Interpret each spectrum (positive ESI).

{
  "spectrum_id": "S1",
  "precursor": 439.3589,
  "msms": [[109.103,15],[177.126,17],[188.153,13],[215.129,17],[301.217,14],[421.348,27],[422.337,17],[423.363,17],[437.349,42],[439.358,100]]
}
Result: Best ion formula, uncertain: C30H47O2+. This scan alone may not settle the call. It comes off at 8.3 min.

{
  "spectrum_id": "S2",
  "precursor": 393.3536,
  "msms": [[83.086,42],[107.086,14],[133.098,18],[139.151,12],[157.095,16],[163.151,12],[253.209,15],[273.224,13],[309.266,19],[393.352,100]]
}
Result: Best ion formula, uncertain: C29H45+. This scan alone may not settle the call. It comes off at 8.3 min.

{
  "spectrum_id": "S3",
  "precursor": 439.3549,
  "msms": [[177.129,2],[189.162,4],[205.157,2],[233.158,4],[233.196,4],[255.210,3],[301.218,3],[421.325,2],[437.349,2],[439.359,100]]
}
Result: Best ion formula, uncertain: C30H47O2+. It comes off at 8.3 min.

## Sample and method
Organism: Homo sapiens
Acquired on: maXis
Preparation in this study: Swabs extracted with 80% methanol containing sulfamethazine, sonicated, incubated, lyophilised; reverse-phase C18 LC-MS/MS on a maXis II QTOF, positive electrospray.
This injection: method: reverse phase C18, positive ESI, maXis II; material: skin swab; clinical group: deceased; treatment: decomposition of donor body outdoors; extract: 80% methanol
Dataset: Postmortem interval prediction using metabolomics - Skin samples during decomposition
